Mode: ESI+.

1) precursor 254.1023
81.0338 64 C5H5O+
146.0599 20 C9H8NO+
158.9967 44
172.0761 22 C11H10NO+ (loss of CH6O4)
176.0706 19 C10H10NO2+ (loss of C2H6O3)
186.9917 83
188.0710 48 C11H10NO2+ (loss of CH6O3)
205.0023 60
206.0815 32 C11H12NO3+ (loss of CH4O2)
218.0814 33 C12H12NO3+ (loss of 2 H2O)
230.9814 41
236.0927 24 C12H14NO4+ (loss of H2O)
248.9921 51
254.1023 100 C12H16NO5+ precursor
ID: Best ion formula, uncertain: C12H16NO5+. Confidence 0.70. Observed at 946 s.
Structure candidates, most likely first: O=Cc1ccc2n1CC1(CC(O)C(CO)O1)OC2 as [M+H]+: 0.13; O=Cc1ccc2n1CC1(CC(O)C(O)CO1)OC2 as [M+H]+: 0.06; O=C(CNc1ccc(O)cc1)C(O)C(O)C(O)CO as [M+H-H2O]+ (in silico): 0.05; not listed: 0.76

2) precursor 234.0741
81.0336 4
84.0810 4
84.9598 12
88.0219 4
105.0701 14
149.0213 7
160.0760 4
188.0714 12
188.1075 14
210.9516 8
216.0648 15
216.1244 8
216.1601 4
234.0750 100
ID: Best ion formula, uncertain: C10H13NNaO4+. Observed at 953 s.

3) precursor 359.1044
72.0449 11 C3H6NO+
88.0217 16 C3H6NS+
99.0554 7 C4H7N2O+
114.0373 3
124.0758 5 C7H10NO+
130.0868 4
132.0480 12 C5H10NOS+
142.0866 13 C7H12NO2+
159.0588 9 C6H11N2OS+
175.0542 4
183.0420 3
184.0976 6 C9H14NO3+
243.1161 7
261.1270 100 C11H21N2O3S+ (loss of H3PO4)
ID: Tentatively Phosphopantetheine, CC(C)(COP(=O)(O)O)C(O)C(=O)NCCC(=O)NCCS (C11H23N2O7PS, [M+H]+). Likely class: Organic phosphoric acids and derivatives. Confidence 0.65. Observed at 958 s.
Structure candidates for C11H23N2O7PS [M+H]+, most likely first: Phosphopantetheine, CC(C)(COP(=O)(O)O)C(O)C(=O)NCCC(=O)NCCS: 0.65; not listed: 0.35

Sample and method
Organism: Solanum lycopersicum
Acquired on: Q Exactive
Preparation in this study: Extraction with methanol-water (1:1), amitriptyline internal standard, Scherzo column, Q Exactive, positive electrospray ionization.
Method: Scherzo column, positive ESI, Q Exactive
Material: Mesocarp
Extract: methanol-water (1:1)
Title: Tomato Endophyte Positive Mode
